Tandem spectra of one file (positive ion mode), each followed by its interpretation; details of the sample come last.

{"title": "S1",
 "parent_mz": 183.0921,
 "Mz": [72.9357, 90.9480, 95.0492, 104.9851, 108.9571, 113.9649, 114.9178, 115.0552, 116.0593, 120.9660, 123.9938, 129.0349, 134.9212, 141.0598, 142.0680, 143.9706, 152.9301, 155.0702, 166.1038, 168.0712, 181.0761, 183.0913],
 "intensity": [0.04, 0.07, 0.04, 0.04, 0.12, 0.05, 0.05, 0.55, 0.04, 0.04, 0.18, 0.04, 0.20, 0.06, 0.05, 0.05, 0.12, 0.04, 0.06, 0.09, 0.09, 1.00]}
Tentatively Harman, Cc1nccc2c1[nH]c1ccccc12 (C12H10N2, [M+H]+). Observed at 135 s.

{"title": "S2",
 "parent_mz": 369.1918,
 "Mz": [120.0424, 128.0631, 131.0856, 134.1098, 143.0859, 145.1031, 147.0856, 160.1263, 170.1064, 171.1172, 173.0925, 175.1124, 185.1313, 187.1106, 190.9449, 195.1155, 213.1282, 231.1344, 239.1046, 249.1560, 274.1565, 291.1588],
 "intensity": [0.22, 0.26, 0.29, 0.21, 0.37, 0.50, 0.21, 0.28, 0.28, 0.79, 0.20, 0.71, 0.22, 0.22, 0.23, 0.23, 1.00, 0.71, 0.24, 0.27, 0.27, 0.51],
 "assignment": ["", "", "C10H11+", "", "C11H11+", "C11H13+", "", "", "", "C13H15+", "", "C12H15O+", "C14H17+", "C13H15O+", "", "C15H15+", "", "", "C16H15O2+", "", "", "C17H23O4+"]}
Tentative composition C19H29O7+. Observed at 152 s.

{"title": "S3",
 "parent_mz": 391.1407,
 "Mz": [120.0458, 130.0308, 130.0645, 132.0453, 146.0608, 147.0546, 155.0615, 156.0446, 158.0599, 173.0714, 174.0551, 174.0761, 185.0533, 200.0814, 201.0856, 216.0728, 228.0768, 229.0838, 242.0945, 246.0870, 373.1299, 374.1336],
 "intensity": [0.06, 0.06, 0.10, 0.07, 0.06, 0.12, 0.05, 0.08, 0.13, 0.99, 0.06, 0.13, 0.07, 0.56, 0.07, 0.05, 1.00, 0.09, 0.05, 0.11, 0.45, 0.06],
 "assignment": ["C7H6NO+", "", "C9H8N+", "C8H6NO+", "C9H8NO+", "C8H7N2O+", "C10H7N2+", "C10H6NO+", "C10H8NO+", "C10H9N2O+", "C10H8NO2+", "", "", "C11H10N3O+", "", "", "C12H10N3O2+", "C14H13O3+", "", "C12H12N3O3+", "C21H17N4O3+", ""]}
C21H19N4O4+; most likely C21H18N4O4 as [M+H]+. No structure assigned. Observed at 154 s.
Possible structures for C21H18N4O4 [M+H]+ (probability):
13% CC1N=C(O)C(CC2(O)C(O)=Nc3ccccc32)n2c1nc1ccccc1c2=O (in silico)
87% other

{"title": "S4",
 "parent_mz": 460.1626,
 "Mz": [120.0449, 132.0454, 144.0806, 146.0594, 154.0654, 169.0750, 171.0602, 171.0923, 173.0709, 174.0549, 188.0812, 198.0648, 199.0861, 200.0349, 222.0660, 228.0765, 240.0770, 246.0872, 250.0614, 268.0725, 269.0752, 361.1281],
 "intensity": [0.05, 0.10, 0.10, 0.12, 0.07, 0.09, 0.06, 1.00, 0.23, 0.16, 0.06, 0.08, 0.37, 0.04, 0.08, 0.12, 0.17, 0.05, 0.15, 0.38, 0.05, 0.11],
 "assignment": ["C7H6NO+", "C8H6NO+", "C10H10N+", "C9H8NO+", "C11H8N+", "C11H9N2+", "", "C11H11N2+", "C10H9N2O+", "C10H8NO2+", "C10H10N3O+", "", "C12H11N2O+", "C11H6NO3+", "C13H8N3O+", "C12H10N3O2+", "C13H10N3O2+", "C12H12N3O3+", "C14H8N3O2+", "C14H10N3O3+", "", "C20H17N4O3+"]}
C24H22N5O5+; most likely C24H21N5O5 as [M+H]+. No structure assigned. Observed at 164 s.
Possible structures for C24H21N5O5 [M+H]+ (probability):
19% 29-Hydroxyfumiquinazoline C, CC12NC(=O)C(CC3(O1)c1ccccc1N1C(=O)C(CO)NC13)n1c2nc2ccccc2c1=O
81% other

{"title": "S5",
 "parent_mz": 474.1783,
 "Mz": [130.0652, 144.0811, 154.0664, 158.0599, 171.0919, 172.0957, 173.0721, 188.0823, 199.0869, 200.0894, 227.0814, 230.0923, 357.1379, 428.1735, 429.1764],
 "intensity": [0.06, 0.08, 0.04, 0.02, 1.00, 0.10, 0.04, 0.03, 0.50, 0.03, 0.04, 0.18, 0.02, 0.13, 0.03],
 "assignment": ["C9H8N+", "C10H10N+", "C11H8N+", "", "C11H11N2+", "", "C10H9N2O+", "", "C12H11N2O+", "", "", "C12H12N3O2+", "", "C24H22N5O3+", ""]}
C25H24N5O5+; most likely C25H23N5O5 as [M+H]+. No structure assigned. Class: Diazanaphthalenes. Observed at 165 s.

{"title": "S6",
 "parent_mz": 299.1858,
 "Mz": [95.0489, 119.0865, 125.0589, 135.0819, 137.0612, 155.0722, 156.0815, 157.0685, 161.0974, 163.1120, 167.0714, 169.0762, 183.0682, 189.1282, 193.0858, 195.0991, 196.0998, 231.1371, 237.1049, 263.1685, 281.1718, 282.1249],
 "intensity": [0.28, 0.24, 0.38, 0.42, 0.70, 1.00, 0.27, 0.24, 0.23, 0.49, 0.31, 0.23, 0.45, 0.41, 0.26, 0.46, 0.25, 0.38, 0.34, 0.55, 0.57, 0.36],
 "assignment": ["C6H7O+", "C9H11+", "C7H9O2+", "C9H11O+", "C8H9O2+", "C8H11O3+", "", "", "C11H13O+", "C11H15O+", "C9H11O3+", "", "", "C13H17O+", "", "", "", "C15H19O2+", "", "", "", ""]}
Tentative composition C16H27O5+. Observed at 166 s.
Possible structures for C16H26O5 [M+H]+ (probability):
30% Artemether, COC1OC2OC3(C)CCC4C(C)CCC(C1C)C24OO3
5% Isoaigialone B, CCCCCCCC1OC2=C(C(=O)OC2C)C(O)C1(C)O
65% other

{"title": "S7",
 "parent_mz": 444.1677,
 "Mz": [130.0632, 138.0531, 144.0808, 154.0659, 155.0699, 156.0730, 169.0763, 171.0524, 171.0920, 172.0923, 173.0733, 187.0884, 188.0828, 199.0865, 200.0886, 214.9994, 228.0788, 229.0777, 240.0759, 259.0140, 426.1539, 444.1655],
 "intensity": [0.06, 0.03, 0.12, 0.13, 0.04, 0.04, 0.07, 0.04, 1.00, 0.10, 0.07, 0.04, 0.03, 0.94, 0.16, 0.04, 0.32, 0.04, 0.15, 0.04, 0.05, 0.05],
 "assignment": ["", "", "C10H10N+", "C11H8N+", "", "", "C11H9N2+", "C5H7N4O3+", "C11H11N2+", "", "C10H9N2O+", "", "", "C12H11N2O+", "", "", "", "", "", "", "C24H20N5O3+", "C24H22N5O4+ precursor"]}
Tentatively BRD-K35234321-001-01-9, CC1C(=O)N2c3ccccc3C3(O)CC4C(=O)NC(C)(c5nc6ccccc6c(=O)n54)N1C23 (C24H21N5O4, [M+H]+). Class: Diazanaphthalenes. Observed at 171 s.
Possible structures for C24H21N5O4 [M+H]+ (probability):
54% BRD-K35234321-001-01-9, CC1C(=O)N2c3ccccc3C3(O)CC4C(=O)NC(C)(c5nc6ccccc6c(=O)n54)N1C23
4% CC1NC2N(C1=O)c1ccccc1C21CC2c3nc4ccccc4c(=O)n3C(O1)C(=O)N2C
3% Fumiquinazoline, CC1NC2N(C1=O)c1ccccc1C21CC2C(=O)NC(C)(O1)c1nc3ccccc3c(=O)n12
39% other

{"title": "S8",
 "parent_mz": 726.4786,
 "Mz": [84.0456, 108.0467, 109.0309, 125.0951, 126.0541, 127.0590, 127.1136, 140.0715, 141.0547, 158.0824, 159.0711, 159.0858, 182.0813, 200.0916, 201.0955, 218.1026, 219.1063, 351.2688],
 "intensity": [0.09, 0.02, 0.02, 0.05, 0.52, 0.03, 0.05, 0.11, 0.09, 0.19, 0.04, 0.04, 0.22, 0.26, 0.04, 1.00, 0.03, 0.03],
 "assignment": ["C4H6NO+", "", "", "C8H13O+", "C6H8NO2+", "", "C8H15O+", "C7H10NO2+", "C7H9O3+", "C7H12NO3+", "", "", "C9H12NO3+", "C9H14NO4+", "", "C9H16NO5+", "", ""]}
Tentative composition C39H68NO11+. Observed at 213 s.
Possible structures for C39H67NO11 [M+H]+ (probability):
17% COCC1OC(OC2C(O)CC3(C)C4=CCC(C)(C(C)CCC5OC(C(C)(C)O)CCC5(C)O)C4CCC3OC2(C)C)C(NC(C)=O)C(O)C1O
14% COCC1OC(OC(C)(C)C2CCC3(C)C(O2)C(O)CC2(C)C(=C4CCC(O)C(C)(CCC(O)C(C)(C)O)C4)CCC23)C(NC(C)=O)C(O)C1O
69% other

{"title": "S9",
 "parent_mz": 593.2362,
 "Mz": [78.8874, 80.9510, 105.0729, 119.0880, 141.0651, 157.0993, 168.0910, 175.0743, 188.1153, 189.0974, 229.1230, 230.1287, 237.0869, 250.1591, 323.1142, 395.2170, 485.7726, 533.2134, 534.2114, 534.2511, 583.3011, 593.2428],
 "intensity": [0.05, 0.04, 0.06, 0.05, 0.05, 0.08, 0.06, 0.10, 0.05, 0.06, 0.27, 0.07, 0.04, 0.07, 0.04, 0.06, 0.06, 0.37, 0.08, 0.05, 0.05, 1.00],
 "assignment": ["", "", "", "", "", "", "", "", "", "", "", "", "C14H14NaO2+", "", "", "C23H32NaO4+", "", "C29H34NaO8+", "", "", "", "C31H38NaO10+ precursor"]}
Tentative composition C31H38NaO10+. Observed at 230 s.
Possible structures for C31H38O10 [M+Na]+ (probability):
14% 8-Acetoxyroridin H, CC(=O)OC1CC23COC(=O)C=C(C)CC4OC(C)C(C=CC=CC(=O)OC5CC(OC2C=C1C)C1(CO1)C53C)O4
86% other

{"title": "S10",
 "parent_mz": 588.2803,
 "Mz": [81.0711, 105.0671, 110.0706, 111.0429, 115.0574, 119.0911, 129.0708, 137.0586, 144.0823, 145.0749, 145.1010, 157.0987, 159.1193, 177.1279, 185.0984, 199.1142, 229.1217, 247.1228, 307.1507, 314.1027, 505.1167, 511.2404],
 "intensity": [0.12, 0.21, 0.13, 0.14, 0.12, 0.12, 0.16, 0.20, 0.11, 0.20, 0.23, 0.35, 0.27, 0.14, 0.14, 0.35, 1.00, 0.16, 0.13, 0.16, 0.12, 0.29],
 "assignment": ["C6H9+", "", "", "C6H7O2+", "", "", "C10H9+", "C8H9O2+", "", "", "C11H13+", "", "", "C12H17O+", "C13H13O+", "C14H15O+", "C15H17O2+", "", "C24H19+", "C17H16NO5+", "", ""]}
Tentative composition C31H42NO10+. Observed at 230 s.

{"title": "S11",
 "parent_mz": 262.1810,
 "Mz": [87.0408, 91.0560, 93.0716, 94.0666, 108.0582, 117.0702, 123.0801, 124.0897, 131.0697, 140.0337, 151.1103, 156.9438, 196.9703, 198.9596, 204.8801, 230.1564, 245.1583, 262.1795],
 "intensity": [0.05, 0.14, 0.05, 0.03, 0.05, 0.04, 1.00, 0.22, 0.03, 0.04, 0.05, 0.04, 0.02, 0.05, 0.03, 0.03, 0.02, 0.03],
 "assignment": ["", "C7H7+", "C7H9+", "", "", "C9H9+", "C8H11O+", "", "", "", "C10H15O+", "", "", "", "", "", "", "C16H24NO2+ precursor"]}
Tentative composition C16H24NO2+. Observed at 233 s.

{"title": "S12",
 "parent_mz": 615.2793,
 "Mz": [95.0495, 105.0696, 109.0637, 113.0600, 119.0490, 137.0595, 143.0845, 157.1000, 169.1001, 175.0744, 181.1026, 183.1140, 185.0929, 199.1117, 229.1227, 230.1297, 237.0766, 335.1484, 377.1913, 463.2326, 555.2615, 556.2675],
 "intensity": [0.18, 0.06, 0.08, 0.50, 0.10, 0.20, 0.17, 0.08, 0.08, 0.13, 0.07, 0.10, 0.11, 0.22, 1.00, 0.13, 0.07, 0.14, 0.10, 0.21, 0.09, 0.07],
 "assignment": ["C6H7O+", "C8H9+", "C7H9O+", "C6H9O2+", "C8H7O+", "C8H9O2+", "C11H11+", "C12H13+", "C13H13+", "C11H11O2+", "C14H13+", "", "", "C14H15O+", "C15H17O2+", "", "C12H13O5+", "C18H23O6+", "", "", "C31H39O9+", ""]}
Tentative composition C33H43O11+. Observed at 235 s.
Possible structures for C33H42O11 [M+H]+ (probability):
19% CC(=O)OCC1=CC2OC3CC4OC(=O)C=CC=CC(C(C)OC(C)=O)OCCC(C)=CC(=O)OCC2(CC1)C4(C)C31CO1
81% other

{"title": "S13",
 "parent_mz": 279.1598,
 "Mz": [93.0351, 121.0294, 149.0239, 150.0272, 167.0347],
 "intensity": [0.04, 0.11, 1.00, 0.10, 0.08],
 "assignment": ["", "C7H5O2+", "C8H5O3+", "", "C8H7O4+"]}
Tentatively Dibutyl phthalate, CCCCOC(=O)c1ccccc1C(=O)OCCCC or a related isomer (C16H22O4, [M+H]+). Class: Benzene and substituted derivatives. Observed at 251 s.
Possible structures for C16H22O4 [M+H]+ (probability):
52% Dibutyl phthalate, CCCCOC(=O)c1ccccc1C(=O)OCCCC
15% Diisobutyl phthalate, CC(C)COC(=O)c1ccccc1C(=O)OCC(C)C
3% MEHP, CCCCC(CC)COC(=O)c1ccccc1C(=O)O
30% other

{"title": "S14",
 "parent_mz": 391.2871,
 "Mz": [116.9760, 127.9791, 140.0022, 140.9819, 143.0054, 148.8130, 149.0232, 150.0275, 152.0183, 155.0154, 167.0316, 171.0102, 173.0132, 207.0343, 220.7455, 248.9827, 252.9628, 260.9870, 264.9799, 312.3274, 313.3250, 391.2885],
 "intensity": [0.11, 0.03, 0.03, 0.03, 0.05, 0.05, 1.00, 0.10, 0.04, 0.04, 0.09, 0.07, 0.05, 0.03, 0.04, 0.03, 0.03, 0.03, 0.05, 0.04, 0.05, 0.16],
 "assignment": ["", "", "", "", "", "", "C8H5O3+", "", "", "", "", "", "", "", "", "", "", "", "", "", "", "C24H39O4+ precursor"]}
Tentative composition C24H39O4+. Class: Benzene and substituted derivatives. Observed at 319 s.

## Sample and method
Acquired on: Maxis II HD Bruker q-TOF
Run type: standard
Title: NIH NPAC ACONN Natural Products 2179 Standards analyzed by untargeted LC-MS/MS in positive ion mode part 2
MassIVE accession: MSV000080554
